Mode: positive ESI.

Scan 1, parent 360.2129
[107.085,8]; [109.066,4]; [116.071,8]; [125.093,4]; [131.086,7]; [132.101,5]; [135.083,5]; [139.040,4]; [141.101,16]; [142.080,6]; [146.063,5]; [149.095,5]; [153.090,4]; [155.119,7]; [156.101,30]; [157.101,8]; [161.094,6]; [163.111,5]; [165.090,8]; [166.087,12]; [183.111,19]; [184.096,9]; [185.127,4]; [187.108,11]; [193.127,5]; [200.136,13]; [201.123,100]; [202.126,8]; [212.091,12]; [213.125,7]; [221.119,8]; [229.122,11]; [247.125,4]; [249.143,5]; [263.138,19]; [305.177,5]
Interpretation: C16H30N3O6+; most likely C16H29N3O6 as [M+H]+. No structure assigned. (p = 0.71). It comes off at 2.9 min.
Peak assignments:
- m/z 107.085 C8H11+
- m/z 116.071 C5H10NO2+
- m/z 131.086 C10H11+
- m/z 132.101 C6H14NO2+
- m/z 139.040 C7H7O3+
- m/z 141.101 C7H13N2O+
- m/z 155.119 C8H15N2O+
- m/z 156.101 C8H14NO2+
- m/z 157.101 C12H13+
- m/z 163.111 C11H15O+
- m/z 165.090 C10H13O2+
- m/z 166.087 C9H12NO2+
- m/z 184.096 C9H14NO3+
- m/z 187.108 C8H15N2O3+
- m/z 201.123 C9H17N2O3+
- m/z 212.091 C10H14NO4+
- m/z 229.122 C15H17O2+
- m/z 249.143 C10H21N2O5+
- m/z 263.138 C14H19N2O3+

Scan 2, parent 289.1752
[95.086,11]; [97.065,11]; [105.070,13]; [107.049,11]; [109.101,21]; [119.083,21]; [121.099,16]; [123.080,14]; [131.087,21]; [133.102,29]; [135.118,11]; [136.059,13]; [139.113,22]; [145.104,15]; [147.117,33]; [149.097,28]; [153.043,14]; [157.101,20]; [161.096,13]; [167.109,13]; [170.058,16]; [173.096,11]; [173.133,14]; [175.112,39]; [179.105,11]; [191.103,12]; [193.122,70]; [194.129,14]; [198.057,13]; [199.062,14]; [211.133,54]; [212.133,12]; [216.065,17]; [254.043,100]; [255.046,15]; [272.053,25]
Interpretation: Tentative composition C13H25N2O5+. The call may need more than this one scan. It comes off at 2.9 min.

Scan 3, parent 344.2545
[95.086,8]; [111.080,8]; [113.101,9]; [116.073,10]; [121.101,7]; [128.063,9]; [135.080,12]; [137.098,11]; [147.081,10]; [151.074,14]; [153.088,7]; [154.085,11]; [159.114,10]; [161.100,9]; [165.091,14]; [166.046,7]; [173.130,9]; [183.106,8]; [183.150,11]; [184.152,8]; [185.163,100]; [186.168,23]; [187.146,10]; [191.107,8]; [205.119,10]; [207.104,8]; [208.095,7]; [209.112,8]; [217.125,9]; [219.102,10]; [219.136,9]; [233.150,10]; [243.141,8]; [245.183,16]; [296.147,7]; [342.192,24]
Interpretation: Tentative composition C17H34N3O4+. This scan alone may not settle the call. It comes off at 3.0 min.

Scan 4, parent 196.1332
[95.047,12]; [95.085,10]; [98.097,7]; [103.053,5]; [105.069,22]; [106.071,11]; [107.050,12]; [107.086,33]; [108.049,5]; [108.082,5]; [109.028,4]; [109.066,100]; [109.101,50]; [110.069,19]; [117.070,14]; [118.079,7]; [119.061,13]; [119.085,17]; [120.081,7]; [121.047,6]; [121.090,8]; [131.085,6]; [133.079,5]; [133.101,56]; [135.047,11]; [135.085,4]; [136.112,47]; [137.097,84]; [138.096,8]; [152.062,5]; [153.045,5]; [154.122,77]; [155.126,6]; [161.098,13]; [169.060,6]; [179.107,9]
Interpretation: The ion is C11H18NO2+. (p = 1.00). It comes off at 3.0 min.
Peak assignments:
- m/z 95.085 C7H11+
- m/z 98.097 C6H12N+
- m/z 105.069 C8H9+
- m/z 107.050 C7H7O+
- m/z 107.086 C8H11+
- m/z 109.028 C6H5O2+
- m/z 109.101 C8H13+
- m/z 117.070 C9H9+
- m/z 119.085 C9H11+
- m/z 120.081 C8H10N+
- m/z 131.085 C10H11+
- m/z 133.101 C10H13+
- m/z 136.112 C9H14N+
- m/z 137.097 C9H13O+
- m/z 154.122 C9H16NO+
- m/z 179.107 C11H15O2+

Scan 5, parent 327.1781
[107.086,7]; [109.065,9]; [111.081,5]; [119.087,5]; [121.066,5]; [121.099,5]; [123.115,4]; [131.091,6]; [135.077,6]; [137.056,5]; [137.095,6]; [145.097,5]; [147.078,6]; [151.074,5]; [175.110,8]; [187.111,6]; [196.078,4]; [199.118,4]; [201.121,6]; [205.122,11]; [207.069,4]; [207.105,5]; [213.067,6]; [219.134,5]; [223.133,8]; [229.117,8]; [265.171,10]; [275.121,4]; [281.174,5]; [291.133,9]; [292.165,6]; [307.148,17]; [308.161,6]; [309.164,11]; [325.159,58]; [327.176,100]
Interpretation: Fragments with one fitting formula: 145.097 C6H13N2O2+, 111.081 C7H11O+, 109.065 C7H9O+, 107.086 C8H11+. It comes off at 3.0 min.

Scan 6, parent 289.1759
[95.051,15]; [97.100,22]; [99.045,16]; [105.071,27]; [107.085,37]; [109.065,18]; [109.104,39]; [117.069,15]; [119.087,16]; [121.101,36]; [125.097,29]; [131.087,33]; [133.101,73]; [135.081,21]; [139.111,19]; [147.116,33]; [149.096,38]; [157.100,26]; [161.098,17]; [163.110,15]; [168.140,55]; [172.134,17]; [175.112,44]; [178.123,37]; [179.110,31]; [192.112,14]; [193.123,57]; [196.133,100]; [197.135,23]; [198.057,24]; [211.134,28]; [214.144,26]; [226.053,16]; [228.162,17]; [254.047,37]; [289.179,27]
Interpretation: Precursor loses C2H5NO2 to 214.144. Fragments with one fitting formula: 135.081 C9H11O+, 133.101 C10H13+, 121.101 C9H13+, 109.065 C7H9O+, 107.085 C8H11+, 105.071 C8H9+. It comes off at 3.0 min.

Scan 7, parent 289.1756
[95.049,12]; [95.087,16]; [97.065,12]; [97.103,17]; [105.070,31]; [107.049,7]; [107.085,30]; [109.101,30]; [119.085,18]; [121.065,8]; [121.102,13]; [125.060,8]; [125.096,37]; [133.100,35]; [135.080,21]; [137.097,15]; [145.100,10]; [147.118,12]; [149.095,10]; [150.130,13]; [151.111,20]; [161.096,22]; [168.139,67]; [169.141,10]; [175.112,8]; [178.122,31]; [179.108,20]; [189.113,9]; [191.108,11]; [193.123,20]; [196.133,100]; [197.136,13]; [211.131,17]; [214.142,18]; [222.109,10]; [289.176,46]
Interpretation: Fragments with one fitting formula: 168.139 C10H18NO+, 125.096 C8H13O+, 125.060 C7H9O2+, 121.102 C9H13+, 119.085 C9H11+, 109.101 C8H13+, 107.085 C8H11+, 107.049 C7H7O+, 105.070 C8H9+, 97.065 C6H9O+, 95.049 C6H7O+. Tentative formulas, best first: C13H25N2O5+, score 0.41. It comes off at 3.0 min.

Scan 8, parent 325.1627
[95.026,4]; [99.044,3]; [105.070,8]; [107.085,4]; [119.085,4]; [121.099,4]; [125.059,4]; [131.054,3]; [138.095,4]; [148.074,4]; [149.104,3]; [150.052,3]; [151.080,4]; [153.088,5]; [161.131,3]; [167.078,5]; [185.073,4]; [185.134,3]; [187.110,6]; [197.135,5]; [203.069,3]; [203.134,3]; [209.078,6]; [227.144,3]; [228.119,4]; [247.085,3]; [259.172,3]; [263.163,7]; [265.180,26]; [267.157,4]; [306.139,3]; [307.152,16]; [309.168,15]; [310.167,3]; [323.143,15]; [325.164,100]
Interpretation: Precursor loses H2O to 307.152. Tentative formulas, best first: C11H26N4O5P+, score 0.68. If right, neutral C11H25N4O5P, [M+H]+. If C11H26N4O5P+: assigned ions: 307.152 C11H24N4O4P+, 267.157 C9H24N4O3P+, 247.085 C9H16N2O4P+, 119.085 C9H11+, 107.085 C8H11+, 105.070 C8H9+, 99.044 C5H7O2+. It comes off at 3.0 min.

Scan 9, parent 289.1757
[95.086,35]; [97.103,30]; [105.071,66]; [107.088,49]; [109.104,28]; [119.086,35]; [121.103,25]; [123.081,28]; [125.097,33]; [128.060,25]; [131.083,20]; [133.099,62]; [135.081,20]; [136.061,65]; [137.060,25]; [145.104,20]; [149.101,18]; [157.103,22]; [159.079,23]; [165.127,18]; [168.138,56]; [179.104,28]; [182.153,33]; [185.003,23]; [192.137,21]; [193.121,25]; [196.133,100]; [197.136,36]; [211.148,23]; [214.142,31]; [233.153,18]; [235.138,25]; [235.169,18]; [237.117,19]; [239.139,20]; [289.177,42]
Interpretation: Fragments with one fitting formula: 123.081 C8H11O+, 95.086 C7H11+. It comes off at 3.1 min.

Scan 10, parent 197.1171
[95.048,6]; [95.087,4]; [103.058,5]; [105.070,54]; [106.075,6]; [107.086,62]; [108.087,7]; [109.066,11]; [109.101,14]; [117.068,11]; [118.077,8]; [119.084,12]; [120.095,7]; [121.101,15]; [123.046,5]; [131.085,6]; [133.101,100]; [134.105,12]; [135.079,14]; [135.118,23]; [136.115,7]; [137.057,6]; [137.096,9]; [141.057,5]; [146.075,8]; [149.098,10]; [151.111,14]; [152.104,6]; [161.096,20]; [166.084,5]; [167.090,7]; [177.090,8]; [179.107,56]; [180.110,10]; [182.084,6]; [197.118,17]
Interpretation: [M+H]+ of C11H16O3, probably Loliolide, CC1(C)CC(O)CC2(C)OC(=O)C=C12. (p = 0.84). It comes off at 3.1 min.
Peak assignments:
- m/z 95.048 C6H7O+
- m/z 105.070 C8H9+
- m/z 107.086 C8H11+
- m/z 109.101 C8H13+
- m/z 121.101 C9H13+
- m/z 131.085 C10H11+
- m/z 133.101 C10H13+
- m/z 135.118 C10H15+
- m/z 137.096 C9H13O+
- m/z 151.111 C10H15O+
- m/z 161.096 C11H13O+
- m/z 179.107 C11H15O2+
- m/z 197.118 precursor
Structure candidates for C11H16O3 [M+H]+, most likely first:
- 0.84 Loliolide, CC1(C)CC(O)CC2(C)OC(=O)C=C12
- 0.16 not listed

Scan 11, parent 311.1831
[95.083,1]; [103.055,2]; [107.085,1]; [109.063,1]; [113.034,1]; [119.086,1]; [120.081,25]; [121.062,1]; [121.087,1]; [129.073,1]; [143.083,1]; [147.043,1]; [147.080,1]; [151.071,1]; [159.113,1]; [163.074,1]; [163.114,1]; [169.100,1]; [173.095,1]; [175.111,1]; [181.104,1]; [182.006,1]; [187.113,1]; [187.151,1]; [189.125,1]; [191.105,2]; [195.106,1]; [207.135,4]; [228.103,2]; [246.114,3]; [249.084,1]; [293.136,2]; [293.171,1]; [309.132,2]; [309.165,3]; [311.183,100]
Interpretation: Fragments with one fitting formula: 120.081 C8H10N+, 107.085 C8H11+. Commonly read as 120.081 (phenylalanine immonium), though other structures fit. It comes off at 3.1 min.

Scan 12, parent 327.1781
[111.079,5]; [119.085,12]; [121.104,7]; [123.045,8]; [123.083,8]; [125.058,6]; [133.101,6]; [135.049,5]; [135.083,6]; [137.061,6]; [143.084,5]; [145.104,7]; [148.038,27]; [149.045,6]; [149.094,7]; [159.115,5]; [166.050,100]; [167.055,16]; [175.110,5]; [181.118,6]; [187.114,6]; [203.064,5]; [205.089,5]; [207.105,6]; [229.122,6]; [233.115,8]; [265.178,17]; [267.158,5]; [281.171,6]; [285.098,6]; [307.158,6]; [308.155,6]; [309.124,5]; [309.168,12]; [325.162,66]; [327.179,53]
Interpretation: Precursor loses H2O to 309.168. Fragments with one fitting formula: 133.101 C10H13+, 123.045 C7H7O2+, 119.085 C9H11+. It comes off at 3.1 min.

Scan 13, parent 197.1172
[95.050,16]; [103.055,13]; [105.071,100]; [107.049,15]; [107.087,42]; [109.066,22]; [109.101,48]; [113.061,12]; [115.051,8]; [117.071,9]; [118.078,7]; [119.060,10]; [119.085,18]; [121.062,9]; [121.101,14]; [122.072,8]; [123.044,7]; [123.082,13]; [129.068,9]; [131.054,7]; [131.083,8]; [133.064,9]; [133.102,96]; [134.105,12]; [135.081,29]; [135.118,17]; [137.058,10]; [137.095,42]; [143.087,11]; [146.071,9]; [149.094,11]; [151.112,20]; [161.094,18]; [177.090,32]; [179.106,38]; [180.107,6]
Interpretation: Tentatively Loliolide, CC1(C)CC(O)CC2(C)OC(=O)C=C12 (C11H16O3, [M+H]+). This scan alone may not settle the call. (p = 0.54). It comes off at 3.1 min.
Peak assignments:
- m/z 103.055 C8H7+
- m/z 105.071 C8H9+
- m/z 107.049 C7H7O+
- m/z 109.066 C7H9O+
- m/z 109.101 C8H13+
- m/z 119.085 C9H11+
- m/z 121.101 C9H13+
- m/z 123.044 C7H7O2+
- m/z 133.064 C9H9O+
- m/z 135.081 C9H11O+
- m/z 137.095 C9H13O+
- m/z 151.112 C10H15O+
- m/z 179.106 C11H15O2+
Structure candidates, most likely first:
- 0.54 Loliolide, CC1(C)CC(O)CC2(C)OC(=O)C=C12 as [M+H]+
- 0.05 CC1(C)CC(O)CC2(C)OC(=O)CC12O as [M+H-H2O]+
- 0.41 not listed

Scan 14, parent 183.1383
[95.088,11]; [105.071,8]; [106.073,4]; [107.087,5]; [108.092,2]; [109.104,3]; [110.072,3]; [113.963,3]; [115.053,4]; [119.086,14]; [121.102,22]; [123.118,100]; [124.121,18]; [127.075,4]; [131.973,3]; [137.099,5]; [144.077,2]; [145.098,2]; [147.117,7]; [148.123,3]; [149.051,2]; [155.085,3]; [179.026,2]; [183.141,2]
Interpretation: The ion is C11H19O2+. This scan alone may not settle the call. It comes off at 3.1 min.

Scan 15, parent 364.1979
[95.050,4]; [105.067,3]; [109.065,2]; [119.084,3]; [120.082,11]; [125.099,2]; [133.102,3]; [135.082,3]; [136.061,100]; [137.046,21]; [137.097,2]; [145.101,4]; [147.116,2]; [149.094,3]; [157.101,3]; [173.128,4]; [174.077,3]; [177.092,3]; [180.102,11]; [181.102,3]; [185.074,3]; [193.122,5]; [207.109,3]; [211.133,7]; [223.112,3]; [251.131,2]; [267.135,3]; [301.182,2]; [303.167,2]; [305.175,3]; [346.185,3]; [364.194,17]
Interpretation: No confident match or formula. It comes off at 3.2 min.

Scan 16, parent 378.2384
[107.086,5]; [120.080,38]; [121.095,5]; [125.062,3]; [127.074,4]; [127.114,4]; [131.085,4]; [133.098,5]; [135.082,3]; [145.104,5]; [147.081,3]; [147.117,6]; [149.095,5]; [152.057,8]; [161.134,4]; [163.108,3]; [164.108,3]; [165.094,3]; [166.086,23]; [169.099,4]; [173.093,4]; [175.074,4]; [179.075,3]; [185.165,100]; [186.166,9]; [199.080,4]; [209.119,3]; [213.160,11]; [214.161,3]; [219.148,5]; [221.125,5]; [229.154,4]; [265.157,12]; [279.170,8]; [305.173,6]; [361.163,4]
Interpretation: [M+H]+ of C20H31N3O4; a weak lead is Val-Leu-Phe, CC(C)CC(NC(=O)C(N)C(C)C)C(=O)NC(Cc1ccccc1)C(=O)O or something close to it. Likely class: Polypeptides. (p = 0.52). It comes off at 3.2 min.
Peak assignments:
- m/z 107.086 C8H11+
- m/z 120.080 C8H10N+
- m/z 131.085 C10H11+
- m/z 133.098 C5H13N2O2+
- m/z 147.117 C11H15+
- m/z 166.086 C9H12NO2+
- m/z 185.165 C10H21N2O+
- m/z 213.160 C11H21N2O2+
- m/z 265.157 C17H19N3+•
- m/z 279.170 C15H23N2O3+
Structure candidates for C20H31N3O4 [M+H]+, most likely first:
- 0.04 Val-Leu-Phe, CC(C)CC(NC(=O)C(N)C(C)C)C(=O)NC(Cc1ccccc1)C(=O)O
- 0.04 Val-Ile-Phe, CCC(C)C(NC(=O)C(N)C(C)C)C(=O)NC(Cc1ccccc1)C(=O)O
- 0.04 Ile-Val-Phe, CCC(C)C(N)C(=O)NC(C(=O)NC(Cc1ccccc1)C(=O)O)C(C)C
- 0.03 Leu-Val-Phe, CC(C)CC(N)C(=O)NC(C(=O)NC(Cc1ccccc1)C(=O)O)C(C)C
- 0.85 not listed

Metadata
Organism: Atta texana
Acquired on: maXis
Material: fungus garden
Method: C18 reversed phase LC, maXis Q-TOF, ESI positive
Extract: dichloromethane-methanol (2:1)
Setting: fungus garden layer A
Data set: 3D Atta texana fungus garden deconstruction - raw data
Keywords: Atta texana, Fungus-growing Atta texana
Repository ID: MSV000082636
